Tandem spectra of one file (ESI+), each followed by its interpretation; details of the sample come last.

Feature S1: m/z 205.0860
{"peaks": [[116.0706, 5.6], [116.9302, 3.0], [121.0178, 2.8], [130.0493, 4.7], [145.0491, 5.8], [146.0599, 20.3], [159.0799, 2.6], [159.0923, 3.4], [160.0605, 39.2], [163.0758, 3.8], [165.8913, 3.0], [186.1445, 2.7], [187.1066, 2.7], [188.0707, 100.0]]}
The ion is C12H13O3+. This scan alone may not settle the call. It comes off at 140 s.

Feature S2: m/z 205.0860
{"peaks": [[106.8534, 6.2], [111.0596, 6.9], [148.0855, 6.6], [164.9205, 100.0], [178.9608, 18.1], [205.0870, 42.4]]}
Reads as inorganic or metal-containing ion. This scan alone may not settle the call. Estimated probability 0.78. It comes off at 85 s.

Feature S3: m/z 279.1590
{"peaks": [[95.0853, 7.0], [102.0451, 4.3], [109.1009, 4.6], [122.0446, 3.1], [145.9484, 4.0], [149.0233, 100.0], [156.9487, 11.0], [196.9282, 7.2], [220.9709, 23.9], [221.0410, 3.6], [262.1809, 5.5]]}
Likely formula C16H22O4 ([M+H]+, ion C16H23O4+). Likely class: Benzene and substituted derivatives. Estimated probability 0.95. It comes off at 91 s.
Chance of each structure for C16H22O4 [M+H]+: Dibutyl phthalate, CCCCOC(=O)c1ccccc1C(=O)OCCCC, p=0.30; Diisobutyl phthalate, CC(C)COC(=O)c1ccccc1C(=O)OCC(C)C, p=0.11; MEHP, CCCCC(CC)COC(=O)c1ccccc1C(=O)O, p=0.08; Octyl hydrogen phthalate, CCCCCCCCOC(=O)c1ccccc1C(=O)O, p=0.05; other, p=0.46
Peak formulas, by exact mass: m/z 149.0233 C8H5O3+; m/z 109.1009 C8H13+; m/z 95.0853 C7H11+

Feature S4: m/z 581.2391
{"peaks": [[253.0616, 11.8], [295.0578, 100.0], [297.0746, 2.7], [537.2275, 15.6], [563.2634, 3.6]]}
Ion formula probably C33H33N4O6+. This scan alone may not settle the call. Estimated probability 0.73. It comes off at 143 s.
Peak formulas, by exact mass: m/z 295.0578 C15H9N3O4+•

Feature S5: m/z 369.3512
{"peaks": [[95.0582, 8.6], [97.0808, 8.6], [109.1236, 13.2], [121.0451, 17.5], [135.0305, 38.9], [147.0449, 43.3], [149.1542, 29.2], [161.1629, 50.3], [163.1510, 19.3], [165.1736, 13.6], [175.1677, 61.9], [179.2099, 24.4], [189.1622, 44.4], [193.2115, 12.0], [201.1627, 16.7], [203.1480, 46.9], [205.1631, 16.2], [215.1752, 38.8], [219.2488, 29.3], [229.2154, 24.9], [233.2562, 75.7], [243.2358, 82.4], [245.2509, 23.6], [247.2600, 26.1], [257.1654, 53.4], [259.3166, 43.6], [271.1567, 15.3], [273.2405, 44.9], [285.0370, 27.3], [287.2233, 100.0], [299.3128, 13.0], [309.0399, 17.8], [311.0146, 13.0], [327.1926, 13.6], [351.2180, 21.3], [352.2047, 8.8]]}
The ion is C27H45+. This scan alone may not settle the call. Some main peaks are unassigned, so the spectrum may be mixed. It comes off at 70 s.

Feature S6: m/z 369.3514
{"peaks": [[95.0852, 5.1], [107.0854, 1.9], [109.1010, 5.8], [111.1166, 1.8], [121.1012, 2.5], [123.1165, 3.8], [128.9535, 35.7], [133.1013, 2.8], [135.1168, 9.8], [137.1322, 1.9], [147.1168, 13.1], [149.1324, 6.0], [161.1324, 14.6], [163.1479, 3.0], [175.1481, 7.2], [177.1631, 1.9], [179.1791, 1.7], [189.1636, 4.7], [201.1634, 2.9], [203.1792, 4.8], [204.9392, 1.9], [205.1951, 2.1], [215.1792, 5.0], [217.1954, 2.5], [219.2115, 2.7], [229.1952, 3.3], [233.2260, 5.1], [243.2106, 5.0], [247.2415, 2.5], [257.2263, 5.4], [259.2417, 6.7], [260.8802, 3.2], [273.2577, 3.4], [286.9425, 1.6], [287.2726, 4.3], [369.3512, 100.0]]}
[M+H-H2O]+ of C27H46O; best candidate, uncertain: Cholesterol, CC(C)CCCC(C)C1CCC2C3CC=C4CC(O)CCC4(C)C3CCC12C. Estimated probability 0.59. It comes off at 94 s.
Chance of each structure for C27H46O [M+H-H2O]+: Cholesterol, CC(C)CCCC(C)C1CCC2C3CC=C4CC(O)CCC4(C)C3CCC12C, p=0.59; other, p=0.41
Peak formulas, by exact mass: m/z 369.3512 precursor; m/z 287.2726 C21H35+; m/z 273.2577 C20H33+; m/z 259.2417 C19H31+; m/z 257.2263 C19H29+; m/z 247.2415 C18H31+; m/z 243.2106 C18H27+; m/z 233.2260 C17H29+; m/z 229.1952 C17H25+; m/z 219.2115 C16H27+; m/z 217.1954 C16H25+; m/z 215.1792 C16H23+; m/z 205.1951 C15H25+; m/z 203.1792 C15H23+; m/z 201.1634 C15H21+; m/z 189.1636 C14H21+; m/z 179.1791 C13H23+; m/z 177.1631 C13H21+; m/z 175.1481 C13H19+; m/z 163.1479 C12H19+; m/z 161.1324 C12H17+; m/z 149.1324 C11H17+; m/z 147.1168 C11H15+; m/z 137.1322 C10H17+; m/z 135.1168 C10H15+; m/z 133.1013 C10H13+; m/z 123.1165 C9H15+; m/z 121.1012 C9H13+; m/z 111.1166 C8H15+; m/z 109.1010 C8H13+; m/z 107.0854 C8H11+; m/z 95.0852 C7H11+

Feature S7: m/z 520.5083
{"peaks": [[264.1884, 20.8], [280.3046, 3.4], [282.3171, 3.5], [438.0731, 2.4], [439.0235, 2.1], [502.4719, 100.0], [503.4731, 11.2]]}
Ion formula probably C34H66NO2+. It comes off at 103 s.

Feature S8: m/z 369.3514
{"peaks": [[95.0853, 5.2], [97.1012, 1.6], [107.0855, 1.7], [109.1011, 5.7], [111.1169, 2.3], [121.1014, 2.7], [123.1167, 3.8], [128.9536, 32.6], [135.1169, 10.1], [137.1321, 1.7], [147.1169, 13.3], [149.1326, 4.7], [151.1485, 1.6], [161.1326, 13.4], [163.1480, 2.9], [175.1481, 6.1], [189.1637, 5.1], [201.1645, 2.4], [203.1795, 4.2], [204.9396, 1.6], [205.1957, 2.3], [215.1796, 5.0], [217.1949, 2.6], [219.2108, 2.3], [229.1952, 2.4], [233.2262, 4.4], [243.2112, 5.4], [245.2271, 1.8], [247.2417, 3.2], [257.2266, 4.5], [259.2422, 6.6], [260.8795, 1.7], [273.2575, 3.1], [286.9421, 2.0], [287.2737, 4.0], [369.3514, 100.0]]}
[M+H-H2O]+ of C27H46O; best candidate, uncertain: Cholesterol, CC(C)CCCC(C)C1CCC2C3CC=C4CC(O)CCC4(C)C3CCC12C. Estimated probability 0.60. It comes off at 17 s.
Chance of each structure for C27H46O [M+H-H2O]+: Cholesterol, CC(C)CCCC(C)C1CCC2C3CC=C4CC(O)CCC4(C)C3CCC12C, p=0.60; other, p=0.40
Peak formulas, by exact mass: m/z 369.3514 precursor; m/z 287.2737 C21H35+; m/z 273.2575 C20H33+; m/z 259.2422 C19H31+; m/z 257.2266 C19H29+; m/z 247.2417 C18H31+; m/z 245.2271 C18H29+; m/z 243.2112 C18H27+; m/z 233.2262 C17H29+; m/z 229.1952 C17H25+; m/z 219.2108 C16H27+; m/z 217.1949 C16H25+; m/z 215.1796 C16H23+; m/z 205.1957 C15H25+; m/z 203.1795 C15H23+; m/z 201.1645 C15H21+; m/z 189.1637 C14H21+; m/z 175.1481 C13H19+; m/z 163.1480 C12H19+; m/z 161.1326 C12H17+; m/z 151.1485 C11H19+; m/z 149.1326 C11H17+; m/z 147.1169 C11H15+; m/z 137.1321 C10H17+; m/z 135.1169 C10H15+; m/z 123.1167 C9H15+; m/z 121.1014 C9H13+; m/z 111.1169 C8H15+; m/z 109.1011 C8H13+; m/z 107.0855 C8H11+; m/z 97.1012 C7H13+; m/z 95.0853 C7H11+

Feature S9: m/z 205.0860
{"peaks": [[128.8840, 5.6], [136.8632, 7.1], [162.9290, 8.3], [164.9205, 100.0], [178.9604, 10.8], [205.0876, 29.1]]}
Reads as inorganic or metal-containing ion. This scan alone may not settle the call. Estimated probability 0.78. It comes off at 21 s.

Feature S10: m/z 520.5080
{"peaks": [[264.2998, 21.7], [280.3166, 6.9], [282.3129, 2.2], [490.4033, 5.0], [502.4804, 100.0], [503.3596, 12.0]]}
The ion is C34H66NO2+. This scan alone may not settle the call. Some main peaks are unassigned, so the spectrum may be mixed. It comes off at 128 s.

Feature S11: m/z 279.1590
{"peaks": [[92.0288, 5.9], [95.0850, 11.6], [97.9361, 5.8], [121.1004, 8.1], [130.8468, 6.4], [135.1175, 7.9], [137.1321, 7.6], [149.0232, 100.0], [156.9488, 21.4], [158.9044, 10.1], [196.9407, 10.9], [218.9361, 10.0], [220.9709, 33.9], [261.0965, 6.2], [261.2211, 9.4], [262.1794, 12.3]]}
Likely formula C16H22O4 ([M+H]+, ion C16H23O4+). Likely class: Benzene and substituted derivatives. Estimated probability 0.90. It comes off at 16 s.
Chance of each structure for C16H22O4 [M+H]+: Dibutyl phthalate, CCCCOC(=O)c1ccccc1C(=O)OCCCC, p=0.30; Diisobutyl phthalate, CC(C)COC(=O)c1ccccc1C(=O)OCC(C)C, p=0.11; MEHP, CCCCC(CC)COC(=O)c1ccccc1C(=O)O, p=0.08; Octyl hydrogen phthalate, CCCCCCCCOC(=O)c1ccccc1C(=O)O, p=0.05; other, p=0.46
Peak formulas, by exact mass: m/z 149.0232 C8H5O3+; m/z 137.1321 C10H17+; m/z 135.1175 C10H15+; m/z 121.1004 C9H13+; m/z 95.0850 C7H11+

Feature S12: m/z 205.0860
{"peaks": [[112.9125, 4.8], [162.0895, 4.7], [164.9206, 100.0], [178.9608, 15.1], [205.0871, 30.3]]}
Reads as inorganic or metal-containing ion. This scan alone may not settle the call. Estimated probability 0.78. It comes off at 59 s.

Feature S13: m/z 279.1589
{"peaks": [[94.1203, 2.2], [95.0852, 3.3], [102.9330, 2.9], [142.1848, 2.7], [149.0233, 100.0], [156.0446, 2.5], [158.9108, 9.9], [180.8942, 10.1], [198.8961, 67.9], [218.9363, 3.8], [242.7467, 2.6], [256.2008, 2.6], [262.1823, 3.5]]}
Likely formula C16H22O4 ([M+H]+, ion C16H23O4+). Estimated probability 0.85. It comes off at 129 s.
Chance of each structure for C16H22O4 [M+H]+: Dibutyl phthalate, CCCCOC(=O)c1ccccc1C(=O)OCCCC, p=0.17; Diisobutyl phthalate, CC(C)COC(=O)c1ccccc1C(=O)OCC(C)C, p=0.05; Octyl hydrogen phthalate, CCCCCCCCOC(=O)c1ccccc1C(=O)O, p=0.04; other, p=0.74
Peak formulas, by exact mass: m/z 149.0233 C8H5O3+

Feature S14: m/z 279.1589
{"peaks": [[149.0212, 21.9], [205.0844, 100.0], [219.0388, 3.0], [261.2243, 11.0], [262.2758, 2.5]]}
The ion is C16H23O4+. It comes off at 67 s.

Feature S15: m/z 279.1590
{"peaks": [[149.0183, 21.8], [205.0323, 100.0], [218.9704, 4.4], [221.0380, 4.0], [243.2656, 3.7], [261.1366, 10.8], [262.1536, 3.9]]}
The ion is C16H23O4+. This scan alone may not settle the call. Some main peaks are unassigned, so the spectrum may be mixed. It comes off at 41 s.

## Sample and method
Sample origin: Homo sapiens
Instrument: LTQ Velos ETD
Method: LC-MS/MS lipidomics positive mode
Clinical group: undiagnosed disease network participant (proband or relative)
Material: blood plasma
Dataset: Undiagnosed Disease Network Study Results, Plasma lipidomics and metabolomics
